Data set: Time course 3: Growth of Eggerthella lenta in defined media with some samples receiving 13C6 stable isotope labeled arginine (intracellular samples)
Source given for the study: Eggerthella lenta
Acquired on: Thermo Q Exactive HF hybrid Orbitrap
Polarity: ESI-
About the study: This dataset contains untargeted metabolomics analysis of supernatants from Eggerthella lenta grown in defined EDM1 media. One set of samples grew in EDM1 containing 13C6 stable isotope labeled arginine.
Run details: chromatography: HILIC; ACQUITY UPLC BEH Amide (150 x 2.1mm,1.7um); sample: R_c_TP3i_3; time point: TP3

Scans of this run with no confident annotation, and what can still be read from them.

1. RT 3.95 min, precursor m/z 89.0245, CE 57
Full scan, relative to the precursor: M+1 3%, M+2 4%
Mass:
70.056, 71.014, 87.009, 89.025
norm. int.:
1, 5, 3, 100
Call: Tentative composition C3H5O3-.
Assigned peaks: 71.014 C3H3O2- loss of H2O; 89.025 C3H5O3- precursor
Candidates for C3H6O3 [M-H]-, with the chance of each: Lactic acid, CC(O)C(=O)O, p=0.16; Dihydroxyacetone, O=C(CO)CO, p=0.09; none of these, p=0.75

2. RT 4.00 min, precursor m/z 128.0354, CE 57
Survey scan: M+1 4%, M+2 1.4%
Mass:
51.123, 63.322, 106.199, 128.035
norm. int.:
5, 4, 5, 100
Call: Tentative composition C5H6NO3-. A better scan would help confirm this.

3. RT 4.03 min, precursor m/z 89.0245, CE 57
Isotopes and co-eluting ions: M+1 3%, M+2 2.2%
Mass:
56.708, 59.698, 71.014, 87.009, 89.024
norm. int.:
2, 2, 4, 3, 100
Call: Ion formula C3H5O3-; adduct and structure open. A better scan would help confirm this.

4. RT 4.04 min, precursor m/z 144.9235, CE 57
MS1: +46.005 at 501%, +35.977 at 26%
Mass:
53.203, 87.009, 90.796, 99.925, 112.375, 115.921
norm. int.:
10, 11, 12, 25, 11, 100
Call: Likely inorganic or metal-containing ion. A better scan would help confirm this.

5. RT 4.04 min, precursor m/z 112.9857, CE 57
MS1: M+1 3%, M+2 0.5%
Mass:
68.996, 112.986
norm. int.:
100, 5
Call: [M-H]- of C2HF3O2; best candidate, uncertain: Trifluoroacetic acid, O=C(O)C(F)(F)F. A better scan would help confirm this.
Assigned peaks: 68.996 CF3- loss of CO2; 112.986 C2F3O2- precursor
Candidates for C2HF3O2 [M-H]-, with the chance of each: Trifluoroacetic acid, O=C(O)C(F)(F)F, p=0.55; 2,2-difluoro-2-hydroxyacetyl fluoride, O=C(F)C(O)(F)F, p=0.06; difluoromethyl carbonofluoridate, O=C(F)OC(F)F, p=0.03; none of these, p=0.36

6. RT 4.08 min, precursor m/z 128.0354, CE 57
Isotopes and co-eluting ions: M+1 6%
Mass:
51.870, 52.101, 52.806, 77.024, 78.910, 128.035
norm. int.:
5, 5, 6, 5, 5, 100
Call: Ion formula C5H6NO3-; adduct and structure open. A better scan would help confirm this.

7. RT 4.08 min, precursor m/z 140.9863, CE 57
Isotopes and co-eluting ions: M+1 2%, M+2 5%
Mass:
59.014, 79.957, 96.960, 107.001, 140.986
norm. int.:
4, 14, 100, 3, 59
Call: Likely 2-hydroxyethyl hydrogen sulfate, O=S(=O)(O)OCCO (C2H6O5S, [M-H]-). Likely class: Organic sulfuric acids and derivatives.
Assigned peaks: 96.960 HO4S- hydrogen sulfate; 140.986 C2H5O5S- precursor
Candidates for C2H6O5S [M-H]-, with the chance of each: 2-hydroxyethyl hydrogen sulfate, O=S(=O)(O)OCCO, p=0.79; none of these, p=0.21

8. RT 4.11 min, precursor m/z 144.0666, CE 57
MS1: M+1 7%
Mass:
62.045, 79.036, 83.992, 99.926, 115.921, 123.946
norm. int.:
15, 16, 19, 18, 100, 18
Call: Tentative composition C6H10NO3-. Some main peaks are unassigned, so the spectrum may be mixed.

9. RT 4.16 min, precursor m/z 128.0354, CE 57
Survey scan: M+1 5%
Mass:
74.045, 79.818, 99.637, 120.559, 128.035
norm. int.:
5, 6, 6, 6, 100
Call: Ion formula C5H6NO3-; adduct and structure open. A better scan would help confirm this.

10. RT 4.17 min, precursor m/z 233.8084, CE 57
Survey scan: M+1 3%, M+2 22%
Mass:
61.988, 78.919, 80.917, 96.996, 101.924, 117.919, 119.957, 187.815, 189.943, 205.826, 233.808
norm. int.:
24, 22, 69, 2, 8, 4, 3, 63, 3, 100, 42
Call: Likely inorganic or metal-containing ion.

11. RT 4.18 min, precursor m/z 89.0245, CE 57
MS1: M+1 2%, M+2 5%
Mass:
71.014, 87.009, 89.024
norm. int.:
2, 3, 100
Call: Ion formula C3H5O3-; adduct and structure open. A better scan would help confirm this.

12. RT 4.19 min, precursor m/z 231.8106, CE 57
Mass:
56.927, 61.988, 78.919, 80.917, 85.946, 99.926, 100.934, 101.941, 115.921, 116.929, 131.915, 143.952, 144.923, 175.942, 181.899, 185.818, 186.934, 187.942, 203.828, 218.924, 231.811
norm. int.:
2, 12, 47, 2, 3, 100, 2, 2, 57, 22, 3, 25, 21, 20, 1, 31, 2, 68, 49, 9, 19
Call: Likely inorganic or metal-containing ion. The spectrum may be mixed.

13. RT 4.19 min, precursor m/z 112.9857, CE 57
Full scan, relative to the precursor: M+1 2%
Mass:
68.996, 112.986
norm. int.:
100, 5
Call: [M-H]- of C2HF3O2; best candidate, uncertain: Trifluoroacetic acid, O=C(O)C(F)(F)F. Likely class: Carboxylic acids and derivatives. A better scan would help confirm this.
Assigned peaks: 68.996 CF3- loss of CO2; 112.986 C2F3O2- precursor
Candidates for C2HF3O2 [M-H]-, with the chance of each: Trifluoroacetic acid, O=C(O)C(F)(F)F, p=0.64; 2,2-difluoro-2-hydroxyacetyl fluoride, O=C(F)C(O)(F)F, p=0.03; none of these, p=0.33

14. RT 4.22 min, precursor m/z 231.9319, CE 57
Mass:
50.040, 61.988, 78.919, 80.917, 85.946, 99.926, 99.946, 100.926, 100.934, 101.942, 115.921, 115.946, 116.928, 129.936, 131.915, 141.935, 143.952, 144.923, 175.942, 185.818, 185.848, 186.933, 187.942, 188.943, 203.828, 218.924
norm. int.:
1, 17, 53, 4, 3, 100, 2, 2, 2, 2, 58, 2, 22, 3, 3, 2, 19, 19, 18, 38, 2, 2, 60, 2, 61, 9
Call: Likely inorganic or metal-containing ion.

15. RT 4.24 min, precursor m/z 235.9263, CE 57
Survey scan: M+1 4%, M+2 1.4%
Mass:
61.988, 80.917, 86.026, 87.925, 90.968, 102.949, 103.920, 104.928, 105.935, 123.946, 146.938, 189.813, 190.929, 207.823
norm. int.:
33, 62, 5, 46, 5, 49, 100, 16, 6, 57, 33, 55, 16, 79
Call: Likely inorganic or metal-containing ion.
